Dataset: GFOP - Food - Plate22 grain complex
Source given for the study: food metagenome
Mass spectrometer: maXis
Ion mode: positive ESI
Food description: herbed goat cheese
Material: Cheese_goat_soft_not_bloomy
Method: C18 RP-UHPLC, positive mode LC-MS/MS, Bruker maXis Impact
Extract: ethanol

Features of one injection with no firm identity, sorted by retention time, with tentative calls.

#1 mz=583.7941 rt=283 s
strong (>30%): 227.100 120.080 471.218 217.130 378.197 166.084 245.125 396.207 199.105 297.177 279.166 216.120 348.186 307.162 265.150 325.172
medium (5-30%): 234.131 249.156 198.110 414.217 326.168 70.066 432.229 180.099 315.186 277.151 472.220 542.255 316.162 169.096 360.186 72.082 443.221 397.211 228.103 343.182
By mass alone: 72.082 C4H10N+, 70.066 C4H8N+. Commonly read as 70.066 (proline immonium), though other structures fit.

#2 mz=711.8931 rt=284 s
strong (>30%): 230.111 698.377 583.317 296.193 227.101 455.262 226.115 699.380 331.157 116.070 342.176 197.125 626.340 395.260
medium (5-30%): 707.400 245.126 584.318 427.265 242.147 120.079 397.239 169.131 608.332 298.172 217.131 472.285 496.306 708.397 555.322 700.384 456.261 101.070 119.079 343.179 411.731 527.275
By mass alone: 119.079 C4H11N2O2+, 116.070 C5H10NO2+, 101.070 C4H9N2O+.

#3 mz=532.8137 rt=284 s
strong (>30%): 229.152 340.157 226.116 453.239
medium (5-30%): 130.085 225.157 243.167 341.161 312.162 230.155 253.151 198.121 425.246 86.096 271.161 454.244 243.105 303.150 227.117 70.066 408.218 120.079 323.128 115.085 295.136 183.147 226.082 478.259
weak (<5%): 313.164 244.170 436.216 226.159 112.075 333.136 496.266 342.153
By mass alone: 115.085 C5H11N2O+, 86.096 C5H12N+, 70.066 C4H8N+.

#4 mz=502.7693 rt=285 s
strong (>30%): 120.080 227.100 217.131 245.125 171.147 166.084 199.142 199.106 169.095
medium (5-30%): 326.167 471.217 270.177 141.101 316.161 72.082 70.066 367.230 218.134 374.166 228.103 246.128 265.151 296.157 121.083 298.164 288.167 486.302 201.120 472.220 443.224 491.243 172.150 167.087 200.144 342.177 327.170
By mass alone: 72.082 C4H10N+, 70.066 C4H8N+.

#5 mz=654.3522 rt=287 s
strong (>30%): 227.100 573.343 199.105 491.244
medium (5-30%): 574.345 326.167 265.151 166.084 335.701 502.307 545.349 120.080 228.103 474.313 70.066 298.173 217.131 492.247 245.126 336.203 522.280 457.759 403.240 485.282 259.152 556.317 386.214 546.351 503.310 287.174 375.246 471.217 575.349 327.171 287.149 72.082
By mass alone: 72.082 C4H10N+, 70.066 C4H8N+.

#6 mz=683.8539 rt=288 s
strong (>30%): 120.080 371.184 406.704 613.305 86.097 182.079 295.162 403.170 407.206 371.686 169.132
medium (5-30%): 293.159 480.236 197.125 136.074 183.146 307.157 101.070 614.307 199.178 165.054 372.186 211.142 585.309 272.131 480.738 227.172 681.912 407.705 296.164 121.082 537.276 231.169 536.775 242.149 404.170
By mass alone: 101.070 C4H9N2O+, 86.097 C5H12N+. Commonly read as 86.097 (leucine or isoleucine immonium), though other structures fit.

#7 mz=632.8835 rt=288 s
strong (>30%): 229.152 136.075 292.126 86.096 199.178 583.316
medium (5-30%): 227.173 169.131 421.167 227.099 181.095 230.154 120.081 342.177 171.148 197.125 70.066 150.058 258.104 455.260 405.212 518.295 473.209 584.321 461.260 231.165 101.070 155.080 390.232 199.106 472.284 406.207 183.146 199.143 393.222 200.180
By mass alone: 101.070 C4H9N2O+, 86.096 C5H12N+, 70.066 C4H8N+. Commonly read as 86.096 (leucine or isoleucine immonium), though other structures fit.

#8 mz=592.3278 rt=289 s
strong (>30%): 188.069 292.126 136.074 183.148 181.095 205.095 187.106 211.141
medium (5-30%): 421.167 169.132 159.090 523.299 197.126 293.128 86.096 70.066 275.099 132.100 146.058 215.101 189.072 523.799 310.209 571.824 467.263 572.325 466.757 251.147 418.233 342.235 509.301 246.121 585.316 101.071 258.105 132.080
By mass alone: 101.071 C4H9N2O+, 86.096 C5H12N+, 70.066 C4H8N+. Commonly read as 86.096 (leucine or isoleucine immonium), though other structures fit.
